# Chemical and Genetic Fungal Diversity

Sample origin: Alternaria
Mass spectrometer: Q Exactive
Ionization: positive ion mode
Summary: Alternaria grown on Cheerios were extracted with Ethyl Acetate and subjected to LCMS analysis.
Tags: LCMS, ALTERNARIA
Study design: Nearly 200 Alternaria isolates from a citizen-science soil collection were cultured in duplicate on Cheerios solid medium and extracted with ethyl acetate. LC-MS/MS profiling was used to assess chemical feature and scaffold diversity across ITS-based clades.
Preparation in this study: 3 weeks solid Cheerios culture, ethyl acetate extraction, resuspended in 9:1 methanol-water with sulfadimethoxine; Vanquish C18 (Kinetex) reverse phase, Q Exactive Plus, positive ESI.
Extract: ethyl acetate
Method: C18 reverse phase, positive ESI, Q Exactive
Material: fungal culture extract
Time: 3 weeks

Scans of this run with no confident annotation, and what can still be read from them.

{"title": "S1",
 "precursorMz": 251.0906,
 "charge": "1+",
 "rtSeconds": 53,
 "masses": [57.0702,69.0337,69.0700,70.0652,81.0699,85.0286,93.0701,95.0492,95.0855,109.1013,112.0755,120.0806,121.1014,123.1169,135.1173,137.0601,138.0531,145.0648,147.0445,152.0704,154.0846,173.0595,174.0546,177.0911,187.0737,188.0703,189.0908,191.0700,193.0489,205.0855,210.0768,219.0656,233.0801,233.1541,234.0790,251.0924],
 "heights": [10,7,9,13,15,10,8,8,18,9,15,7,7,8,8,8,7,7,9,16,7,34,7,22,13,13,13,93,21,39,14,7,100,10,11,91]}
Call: Neutral losses: H2O to 233.0801, CH2O2 to 205.0855, C2H4O2 to 191.0700, C2H2O3 to 177.0911. Fragments with one fitting formula: 137.0601 C8H9O2+, 123.1169 C9H15+, 120.0806 C8H10N+, 112.0755 C6H10NO+, 109.1013 C8H13+, 95.0855 C7H11+, 95.0492 C6H7O+, 93.0701 C7H9+, 85.0286 C4H5O2+, 81.0699 C6H9+, 70.0652 C4H8N+, 69.0700 C5H9+, 69.0337 C4H5O+, 57.0702 C4H9+. No confident formula. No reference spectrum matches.

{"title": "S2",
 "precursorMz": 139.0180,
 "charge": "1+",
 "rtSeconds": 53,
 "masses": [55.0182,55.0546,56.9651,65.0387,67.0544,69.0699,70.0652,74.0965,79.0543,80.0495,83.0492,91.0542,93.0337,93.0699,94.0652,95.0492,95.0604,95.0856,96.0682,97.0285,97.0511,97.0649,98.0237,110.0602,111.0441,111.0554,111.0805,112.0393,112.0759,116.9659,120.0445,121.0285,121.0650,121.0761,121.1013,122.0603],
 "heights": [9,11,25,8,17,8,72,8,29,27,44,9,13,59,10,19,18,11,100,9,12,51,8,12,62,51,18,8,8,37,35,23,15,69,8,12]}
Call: Fragments with one fitting formula: 65.0387 C5H5+, 55.0546 C4H7+. No confident formula. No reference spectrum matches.

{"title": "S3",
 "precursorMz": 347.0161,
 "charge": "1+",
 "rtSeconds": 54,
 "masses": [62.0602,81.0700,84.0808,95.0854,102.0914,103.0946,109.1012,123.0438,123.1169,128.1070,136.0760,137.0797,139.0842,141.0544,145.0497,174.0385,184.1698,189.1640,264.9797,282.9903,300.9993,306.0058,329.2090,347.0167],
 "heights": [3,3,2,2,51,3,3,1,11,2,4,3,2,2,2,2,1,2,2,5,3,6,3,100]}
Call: Fragments with one fitting formula: 136.0760 C8H10NO+, 123.1169 C9H15+, 109.1012 C8H13+, 102.0914 C5H12NO+, 81.0700 C6H9+, 62.0602 C2H8NO+. No confident formula. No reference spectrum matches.

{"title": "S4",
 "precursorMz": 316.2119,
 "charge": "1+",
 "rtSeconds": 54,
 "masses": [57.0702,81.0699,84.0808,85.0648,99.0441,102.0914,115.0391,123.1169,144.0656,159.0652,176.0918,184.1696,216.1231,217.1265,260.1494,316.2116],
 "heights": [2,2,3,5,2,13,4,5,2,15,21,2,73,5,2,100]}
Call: Tentatively COC(=O)CCC(=O)OCCN1C(C)(C)CC(O)CC1(C)C (C16H29NO5, [M+H]+). Estimated probability 0.66.
Annotated peaks: m/z 316.2116 C16H30NO5+ precursor | m/z 216.1231 C10H18NO4+ | m/z 176.0918 C7H14NO4+ | m/z 159.0652 C7H11O4+ | m/z 123.1169 C9H15+ | m/z 115.0391 C5H7O3+ | m/z 102.0914 C5H12NO+ | m/z 85.0648 C5H9O+
Ranked candidates for C16H29NO5 [M+H]+: COC(=O)CCC(=O)OCCN1C(C)(C)CC(O)CC1(C)C, p=66% | C=C(CC(=O)OC)OOCCN1C(C)(C)CC(O)CC1(C)C, p=6% | COC(=O)CCC(=O)OCCN1C(C)(C)CCC(O)C1(C)C, p=3% | other, p=25%

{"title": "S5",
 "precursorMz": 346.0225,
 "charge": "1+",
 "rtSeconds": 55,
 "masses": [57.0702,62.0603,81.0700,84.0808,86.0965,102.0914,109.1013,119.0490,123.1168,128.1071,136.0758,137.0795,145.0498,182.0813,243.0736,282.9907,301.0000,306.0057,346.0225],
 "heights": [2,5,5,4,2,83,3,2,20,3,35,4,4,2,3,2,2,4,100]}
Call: Fragments with one fitting formula: 136.0758 C8H10NO+, 123.1168 C9H15+, 102.0914 C5H12NO+, 81.0700 C6H9+, 62.0603 C2H8NO+. No confident formula. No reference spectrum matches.

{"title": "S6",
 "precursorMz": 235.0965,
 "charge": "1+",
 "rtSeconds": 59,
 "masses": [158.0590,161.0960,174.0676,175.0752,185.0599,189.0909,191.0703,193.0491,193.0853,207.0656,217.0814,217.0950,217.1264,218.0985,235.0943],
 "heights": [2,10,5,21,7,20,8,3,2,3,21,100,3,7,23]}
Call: C13H15O4+; most likely C13H14O4 as [M+H]+. No structure assigned. Much of the strong signal is not assigned to this ion.

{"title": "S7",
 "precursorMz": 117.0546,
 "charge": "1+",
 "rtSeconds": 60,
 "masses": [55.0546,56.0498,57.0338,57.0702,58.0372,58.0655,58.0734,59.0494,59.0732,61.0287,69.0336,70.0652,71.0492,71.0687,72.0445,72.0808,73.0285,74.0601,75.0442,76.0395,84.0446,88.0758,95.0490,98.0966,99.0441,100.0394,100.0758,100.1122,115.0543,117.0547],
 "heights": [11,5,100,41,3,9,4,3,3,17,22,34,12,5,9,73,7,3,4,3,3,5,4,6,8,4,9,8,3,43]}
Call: Neutral losses: CH2O2 to 71.0492, C2H4O2 to 57.0338. Fragments with one fitting formula: 99.0441 C5H7O2+, 73.0285 C3H5O2+, 72.0445 C3H6NO+, 71.0492 C4H7O+, 69.0336 C4H5O+, 61.0287 C2H5O2+, 57.0702 C4H9+, 57.0338 C3H5O+, 55.0546 C4H7+. No confident formula. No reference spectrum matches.

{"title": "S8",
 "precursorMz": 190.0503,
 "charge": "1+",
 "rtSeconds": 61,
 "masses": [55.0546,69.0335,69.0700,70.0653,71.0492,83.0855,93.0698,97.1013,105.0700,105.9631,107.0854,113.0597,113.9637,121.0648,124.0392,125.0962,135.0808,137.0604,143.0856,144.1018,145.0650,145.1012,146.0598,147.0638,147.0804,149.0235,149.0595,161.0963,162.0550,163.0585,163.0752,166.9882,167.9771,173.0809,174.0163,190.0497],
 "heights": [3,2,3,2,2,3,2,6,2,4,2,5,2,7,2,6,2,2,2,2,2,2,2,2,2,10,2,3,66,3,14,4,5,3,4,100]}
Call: Ion formula probably C10H8NO3+. Estimated probability 0.68.
Annotated peaks: m/z 190.0497 C10H8NO3+ precursor | m/z 162.0550 C9H8NO2+ (CO lost) | m/z 149.0235 C8H5O3+ (C2H3N lost)
Ranked candidates for C10H7NO3 [M+H]+: Kynurenic acid, O=C(O)c1cc(=O)c2ccccc2[nH]1, p=26% | other, p=74%

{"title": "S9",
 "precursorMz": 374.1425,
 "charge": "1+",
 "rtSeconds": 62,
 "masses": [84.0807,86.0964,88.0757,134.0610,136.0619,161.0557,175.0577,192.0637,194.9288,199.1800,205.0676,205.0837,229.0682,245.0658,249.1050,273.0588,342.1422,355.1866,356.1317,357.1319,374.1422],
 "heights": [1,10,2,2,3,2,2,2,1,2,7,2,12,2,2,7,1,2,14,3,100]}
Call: Ion formula probably C14H25NNaO9+. Estimated probability 0.79.
Annotated peaks: m/z 374.1422 C14H25NNaO9+ precursor | m/z 356.1317 C14H23NNaO8+ (H2O lost) | m/z 273.0588 C9H14NaO8+ | m/z 245.0658 C10H13O7+ | m/z 229.0682 C8H14NaO6+ | m/z 205.0837 C10H14NaO3+ | m/z 205.0676 C6H14NaO6+ | m/z 192.0637 C8H11NNaO3+ | m/z 175.0577 C5H12NaO5+ | m/z 134.0610 C8H8NO+ | m/z 88.0757 C4H10NO+ | m/z 86.0964 C5H12N+ | m/z 84.0807 C5H10N+

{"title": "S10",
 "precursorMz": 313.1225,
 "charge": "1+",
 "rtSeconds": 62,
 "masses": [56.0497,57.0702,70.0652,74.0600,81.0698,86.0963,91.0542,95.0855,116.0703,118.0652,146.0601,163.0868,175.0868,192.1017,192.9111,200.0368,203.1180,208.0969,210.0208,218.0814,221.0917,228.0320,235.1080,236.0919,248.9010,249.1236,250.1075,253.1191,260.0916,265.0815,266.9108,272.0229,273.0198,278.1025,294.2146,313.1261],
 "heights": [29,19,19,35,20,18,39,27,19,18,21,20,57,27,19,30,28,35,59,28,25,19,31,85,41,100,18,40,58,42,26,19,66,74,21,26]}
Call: Fragments with one fitting formula: 118.0652 C8H8N+, 116.0703 C5H10NO2+, 95.0855 C7H11+, 91.0542 C7H7+, 86.0963 C5H12N+, 81.0698 C6H9+, 74.0600 C3H8NO+, 70.0652 C4H8N+, 57.0702 C4H9+, 56.0497 C3H6N+. No confident formula. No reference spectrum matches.

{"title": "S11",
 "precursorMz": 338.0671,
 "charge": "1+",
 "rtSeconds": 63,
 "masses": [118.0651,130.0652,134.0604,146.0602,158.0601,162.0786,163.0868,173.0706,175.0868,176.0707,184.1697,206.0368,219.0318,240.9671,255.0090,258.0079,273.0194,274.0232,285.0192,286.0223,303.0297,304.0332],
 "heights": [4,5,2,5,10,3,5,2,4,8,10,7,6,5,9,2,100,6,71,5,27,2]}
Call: C12H18Cl2N3O4+; most likely C12H14Cl2N2O4 as [M+NH4]+. No structure assigned. Likely class: Benzene and substituted derivatives. Estimated probability 0.86.
Annotated peaks: m/z 303.0297 C12H13Cl2N2O3+ (H2O + NH3 lost) | m/z 285.0192 C12H11Cl2N2O2+ (2 H2O + NH3 lost) | m/z 273.0194 C11H11Cl2N2O2+ (CH7NO2 lost) | m/z 255.0090 C11H9Cl2N2O+ (CH9NO3 lost) | m/z 219.0318 C11H8ClN2O+ | m/z 206.0368 C11H9ClNO+ | m/z 176.0707 C10H10NO2+ | m/z 175.0868 C10H11N2O+ | m/z 163.0868 C9H11N2O+ | m/z 158.0601 C10H8NO+ | m/z 146.0602 C9H8NO+ | m/z 130.0652 C9H8N+
Ranked candidates for C12H14Cl2N2O4 [M+NH4]+: NC(=O)c1ccc(C(O)C(CO)NC(=O)C(Cl)Cl)cc1, p=18% | O=CNc1ccc(C(O)C(CO)NC(=O)C(Cl)Cl)cc1 (in silico), p=12% | other, p=70%

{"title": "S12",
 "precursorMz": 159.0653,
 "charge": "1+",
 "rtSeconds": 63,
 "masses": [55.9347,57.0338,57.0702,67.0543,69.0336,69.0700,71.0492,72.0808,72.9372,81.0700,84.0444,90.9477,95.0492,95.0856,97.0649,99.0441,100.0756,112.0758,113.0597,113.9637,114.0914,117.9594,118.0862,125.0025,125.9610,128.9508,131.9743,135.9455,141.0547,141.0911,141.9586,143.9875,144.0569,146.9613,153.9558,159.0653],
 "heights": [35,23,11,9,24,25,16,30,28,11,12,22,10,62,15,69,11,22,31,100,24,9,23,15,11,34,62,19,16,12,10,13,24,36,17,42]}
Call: C7H11O4+; most likely C7H10O4 as [M+H]+. No structure assigned.

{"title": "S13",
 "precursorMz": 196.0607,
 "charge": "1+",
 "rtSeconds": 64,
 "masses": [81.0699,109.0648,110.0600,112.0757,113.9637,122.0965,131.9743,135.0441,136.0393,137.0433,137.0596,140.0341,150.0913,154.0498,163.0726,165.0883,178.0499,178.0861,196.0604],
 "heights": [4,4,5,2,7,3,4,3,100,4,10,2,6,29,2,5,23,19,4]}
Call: Tentatively N-Acetyl Mesalazine, CC(=O)Nc1ccc(O)c(C(=O)O)c1 or a related isomer (C9H9NO4, [M+H]+). Estimated probability 0.64.
Annotated peaks: m/z 196.0604 C9H10NO4+ precursor | m/z 178.0499 C9H8NO3+ (H2O lost) | m/z 154.0498 C7H8NO3+ (C2H2O lost) | m/z 137.0596 C8H9O2+ (CHNO2 lost) | m/z 136.0393 C7H6NO2+ (C2H4O2 lost) | m/z 110.0600 C6H8NO+ (C3H2O3 lost) | m/z 109.0648 C7H9O+ (C2HNO3 lost) | m/z 81.0699 C6H9+
Ranked candidates for C9H9NO4 [M+H]+: 4-acetamidosalicylic acid, CC(=O)Nc1ccc(C(=O)O)c(O)c1, p=9% | N-Acetyl Mesalazine, CC(=O)Nc1ccc(O)c(C(=O)O)c1, p=7% | 3-Acetamido-4-hydroxybenzoic acid, CC(=O)Nc1cc(C(=O)O)ccc1O, p=3% | other, p=81%

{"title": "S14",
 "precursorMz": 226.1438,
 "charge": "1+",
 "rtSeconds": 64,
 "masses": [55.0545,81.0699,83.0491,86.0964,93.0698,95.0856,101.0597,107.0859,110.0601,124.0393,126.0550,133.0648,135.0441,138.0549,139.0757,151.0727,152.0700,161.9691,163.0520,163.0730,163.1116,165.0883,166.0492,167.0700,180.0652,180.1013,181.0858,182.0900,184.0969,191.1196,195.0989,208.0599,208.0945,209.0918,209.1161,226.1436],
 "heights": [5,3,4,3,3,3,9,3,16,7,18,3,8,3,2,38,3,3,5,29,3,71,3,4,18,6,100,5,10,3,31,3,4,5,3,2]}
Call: Ion formula probably C12H20NO3+.

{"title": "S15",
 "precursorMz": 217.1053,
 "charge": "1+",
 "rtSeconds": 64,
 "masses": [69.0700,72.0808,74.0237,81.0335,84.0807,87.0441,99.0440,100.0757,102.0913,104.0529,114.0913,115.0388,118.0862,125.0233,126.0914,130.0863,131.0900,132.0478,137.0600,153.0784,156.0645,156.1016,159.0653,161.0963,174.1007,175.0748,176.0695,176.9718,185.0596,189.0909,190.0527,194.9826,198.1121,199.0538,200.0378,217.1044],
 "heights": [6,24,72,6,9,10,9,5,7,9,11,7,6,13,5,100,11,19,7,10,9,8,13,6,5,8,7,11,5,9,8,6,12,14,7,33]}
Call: Fragments with one fitting formula: 159.0653 C7H11O4+, 156.1016 C8H14NO2+, 126.0914 C7H12NO+, 115.0388 C5H7O3+, 114.0913 C6H12NO+, 100.0757 C5H10NO+, 99.0440 C5H7O2+, 87.0441 C4H7O2+, 84.0807 C5H10N+, 81.0335 C5H5O+, 72.0808 C4H10N+, 69.0700 C5H9+. No confident formula. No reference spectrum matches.

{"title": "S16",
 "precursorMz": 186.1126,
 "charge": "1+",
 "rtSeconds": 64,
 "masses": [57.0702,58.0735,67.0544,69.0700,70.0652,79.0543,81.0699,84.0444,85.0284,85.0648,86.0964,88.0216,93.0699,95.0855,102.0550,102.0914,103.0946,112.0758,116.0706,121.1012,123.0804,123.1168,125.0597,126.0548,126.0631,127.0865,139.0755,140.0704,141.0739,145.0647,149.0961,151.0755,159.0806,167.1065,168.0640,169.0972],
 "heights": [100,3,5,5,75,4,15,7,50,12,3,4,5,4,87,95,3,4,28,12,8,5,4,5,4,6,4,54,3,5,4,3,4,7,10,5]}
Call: C9H16NO3+; most likely C9H15NO3 as [M+H]+. No structure assigned. Estimated probability 0.87.
Annotated peaks: m/z 140.0704 C7H10NO2+ (C2H6O lost) | m/z 126.0548 C6H8NO2+ (C3H8O lost) | m/z 125.0597 C7H9O2+ (C2H7NO lost) | m/z 123.0804 C8H11O+ (CH5NO2 lost) | m/z 116.0706 C5H10NO2+ (C4H6O lost) | m/z 102.0914 C5H12NO+ (C4H4O2 lost) | m/z 102.0550 C4H8NO2+ (C5H8O lost) | m/z 93.0699 C7H9+ (C2H7NO3 lost) | m/z 85.0648 C5H9O+ | m/z 85.0284 C4H5O2+ | m/z 84.0444 C4H6NO+ | m/z 81.0699 C6H9+ | m/z 70.0652 C4H8N+ | m/z 69.0700 C5H9+ | m/z 67.0544 C5H7+ | m/z 57.0702 C4H9+
